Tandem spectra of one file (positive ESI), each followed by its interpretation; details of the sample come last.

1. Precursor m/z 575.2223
moz:189.112 RelativeIntensity:44 ann:C9H17O4+
moz:227.128 RelativeIntensity:41
moz:261.108 RelativeIntensity:548 ann:C13H18NaO4+
moz:262.111 RelativeIntensity:100
moz:337.102 RelativeIntensity:999 ann:C18H18NaO5+
moz:338.105 RelativeIntensity:217
moz:365.136 RelativeIntensity:285
moz:366.137 RelativeIntensity:64
What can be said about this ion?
Ion formula probably C31H36NaO9+. Confidence 0.60. Retention 5.6 min.

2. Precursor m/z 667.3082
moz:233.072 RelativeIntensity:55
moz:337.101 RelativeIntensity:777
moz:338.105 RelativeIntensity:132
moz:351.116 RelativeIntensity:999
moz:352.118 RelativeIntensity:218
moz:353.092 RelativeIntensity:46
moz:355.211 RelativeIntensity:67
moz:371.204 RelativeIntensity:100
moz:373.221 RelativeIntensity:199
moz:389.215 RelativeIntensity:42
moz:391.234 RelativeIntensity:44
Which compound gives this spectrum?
Formula candidates: C32H47N2O13+, score 0.16. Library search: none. Retention 6.3 min.

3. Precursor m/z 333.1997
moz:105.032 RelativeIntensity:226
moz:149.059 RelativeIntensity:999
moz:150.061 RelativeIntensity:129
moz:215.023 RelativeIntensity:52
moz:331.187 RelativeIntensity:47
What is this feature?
Formula candidates: C20H30O2P+, score 0.27. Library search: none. Retention 6.4 min.

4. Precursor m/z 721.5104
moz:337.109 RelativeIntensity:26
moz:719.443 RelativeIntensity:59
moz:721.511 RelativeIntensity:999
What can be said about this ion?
Ion formula probably C36H74NaO12+. Another ion of the same compound would help confirm this. Retention 7.9 min.

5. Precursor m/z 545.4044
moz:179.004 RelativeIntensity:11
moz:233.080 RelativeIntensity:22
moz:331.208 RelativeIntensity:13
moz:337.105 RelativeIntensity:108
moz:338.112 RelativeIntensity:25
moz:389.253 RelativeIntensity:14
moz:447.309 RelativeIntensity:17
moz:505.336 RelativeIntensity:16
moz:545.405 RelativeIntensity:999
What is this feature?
Ion formula probably C28H58NaO8+. Another ion of the same compound would help confirm this. Retention 7.9 min.

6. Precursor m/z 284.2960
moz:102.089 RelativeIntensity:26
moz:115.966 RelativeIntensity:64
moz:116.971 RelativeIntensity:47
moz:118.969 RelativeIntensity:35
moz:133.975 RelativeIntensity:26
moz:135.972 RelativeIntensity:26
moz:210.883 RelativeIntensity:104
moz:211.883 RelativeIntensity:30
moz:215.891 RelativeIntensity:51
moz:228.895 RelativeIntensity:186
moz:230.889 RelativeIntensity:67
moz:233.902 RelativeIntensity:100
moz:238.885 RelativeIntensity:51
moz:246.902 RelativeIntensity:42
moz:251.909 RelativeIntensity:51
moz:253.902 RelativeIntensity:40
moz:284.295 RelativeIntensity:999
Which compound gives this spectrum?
Likely inorganic or metal-containing ion. Confidence 0.80. Retention 8.5 min.

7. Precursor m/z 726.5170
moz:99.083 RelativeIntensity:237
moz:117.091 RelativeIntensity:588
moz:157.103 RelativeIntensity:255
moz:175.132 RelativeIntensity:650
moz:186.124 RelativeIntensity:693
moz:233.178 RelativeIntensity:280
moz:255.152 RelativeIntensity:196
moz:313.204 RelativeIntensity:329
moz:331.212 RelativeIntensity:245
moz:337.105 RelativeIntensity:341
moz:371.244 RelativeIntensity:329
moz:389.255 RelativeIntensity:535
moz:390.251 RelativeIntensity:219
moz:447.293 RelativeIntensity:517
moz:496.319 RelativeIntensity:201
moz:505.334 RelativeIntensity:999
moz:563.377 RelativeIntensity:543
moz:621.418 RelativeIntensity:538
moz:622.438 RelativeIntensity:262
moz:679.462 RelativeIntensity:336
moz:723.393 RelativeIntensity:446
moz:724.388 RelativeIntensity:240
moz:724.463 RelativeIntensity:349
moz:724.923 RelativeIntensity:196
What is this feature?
Fragments with one fitting formula: 99.083 C6H11O+. Formula candidates: C40H72NO10+, score 0.11. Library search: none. Retention 9.2 min.

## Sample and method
Species: Homo sapiens
Acquired on: maXis
Preparation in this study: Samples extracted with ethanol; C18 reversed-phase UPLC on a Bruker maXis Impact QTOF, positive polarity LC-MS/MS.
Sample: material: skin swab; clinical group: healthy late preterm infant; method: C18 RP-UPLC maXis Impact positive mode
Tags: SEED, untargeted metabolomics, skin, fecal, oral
